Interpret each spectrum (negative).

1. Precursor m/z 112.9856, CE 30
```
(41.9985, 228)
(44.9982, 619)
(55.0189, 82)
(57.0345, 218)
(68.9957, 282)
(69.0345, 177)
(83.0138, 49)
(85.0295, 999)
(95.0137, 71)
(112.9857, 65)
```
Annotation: Composition C2F3O2-; not identified further. Much of the strong signal is not assigned to this ion. The spectrum may be mixed. Retention 94 s.

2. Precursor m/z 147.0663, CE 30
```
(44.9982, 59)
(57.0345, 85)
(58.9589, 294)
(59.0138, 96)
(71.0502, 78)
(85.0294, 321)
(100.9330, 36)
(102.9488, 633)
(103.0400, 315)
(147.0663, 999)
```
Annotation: Composition C6H11O4-; not identified further. The spectrum may be mixed. Retention 94 s.

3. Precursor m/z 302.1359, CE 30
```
(87.0563, 519) (C3H7N2O-)
(109.0171, 246) (C5H3NO2-•)
(116.0719, 517) (C5H10NO2-)
(128.0352, 180) (C5H6NO3-)
(141.0670, 224) (C6H9N2O2-)
(167.0463, 291) (C7H7N2O3-)
(185.0570, 225) (C7H9N2O4-)
(196.0616, 999) (C9H10NO4-)
(267.0988, 864) (C12H15N2O5- (H2O + NH3 lost))
(284.1253, 701) (C12H18N3O5- (H2O lost))
```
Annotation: [M-H]- of C12H21N3O6; a weak lead is Ala-Asp-Val, CC(N)C(=O)NC(CC(=O)O)C(=O)NC(C(=O)O)C(C)C or something close to it. Estimated probability 0.52. Retention 95 s.
Chance of each structure for C12H21N3O6 [M-H]-: Ala-Asp-Val, CC(N)C(=O)NC(CC(=O)O)C(=O)NC(C(=O)O)C(C)C: 52% | not listed: 48%

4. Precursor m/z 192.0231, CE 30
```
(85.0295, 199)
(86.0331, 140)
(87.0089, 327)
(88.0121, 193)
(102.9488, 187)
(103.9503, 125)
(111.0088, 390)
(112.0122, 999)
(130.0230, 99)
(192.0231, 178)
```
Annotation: Composition C6H7O7-; not identified further. What was isolated is the M+1 isotope of that ion. Retention 95 s.

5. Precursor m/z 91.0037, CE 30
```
(43.0189, 48)
(44.9982, 999) (CHO2- (CH2O2 lost))
(45.0231, 36)
```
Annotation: Composition C2H3O4-; not identified further. A better scan would help confirm this. Estimated probability 0.93. Retention 95 s.

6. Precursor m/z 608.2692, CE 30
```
(74.0247, 42) (C2H4NO2-)
(110.0247, 68) (C5H4NO2-)
(143.0829, 79) (C6H11N2O2-)
(153.0668, 212) (C7H9N2O2-)
(187.0724, 165) (C7H11N2O4-)
(266.1153, 204)
(284.1254, 97) (C12H18N3O5-)
(420.1878, 436)
(454.1964, 91)
(608.2687, 999) (precursor)
```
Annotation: [M-H]- of C26H39N7O10; a weak lead is NCC(=O)N1CCCC1C(=O)N1CC(O)CC1C(=O)NCC(=O)N1CCCC1C(=O)N1CC(O)CC1C(=O)NCC(=O)O or something close to it. Estimated probability 0.51. Retention 95 s.
Chance of each structure for C26H39N7O10 [M-H]-: NCC(=O)N1CCCC1C(=O)N1CC(O)CC1C(=O)NCC(=O)N1CCCC1C(=O)N1CC(O)CC1C(=O)NCC(=O)O: 35% | O=C(O)CNC(=O)C1CC(O)CN1C(=O)C1CCCN1C(=O)CNC(=O)C1CC(O)CN1C(=O)CNC(=O)C1CCCN1 (in silico): 4% | not listed: 61%

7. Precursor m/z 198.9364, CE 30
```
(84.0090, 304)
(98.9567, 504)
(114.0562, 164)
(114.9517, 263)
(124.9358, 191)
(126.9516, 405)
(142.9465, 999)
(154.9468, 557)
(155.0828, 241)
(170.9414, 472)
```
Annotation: Likely inorganic or metal-containing ion. Estimated probability 0.80. Retention 95 s.

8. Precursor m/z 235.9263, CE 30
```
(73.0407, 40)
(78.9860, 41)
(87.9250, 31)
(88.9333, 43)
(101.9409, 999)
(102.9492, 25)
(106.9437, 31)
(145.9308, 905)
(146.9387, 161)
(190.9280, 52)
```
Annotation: Likely inorganic or metal-containing ion. Estimated probability 0.80. Retention 95 s.

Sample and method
Species: Lacticaseibacillus casei
Mass spectrometer: Thermo Orbitrap Exploris 120
Dose: 1.5 mM
Medium: MRS
Treatment: hydrogen peroxide oxidative stress
Method: negative ion mode, reversed phase
Material: bacterial cells
Time: 2 hours
Genotype: wild type
Title: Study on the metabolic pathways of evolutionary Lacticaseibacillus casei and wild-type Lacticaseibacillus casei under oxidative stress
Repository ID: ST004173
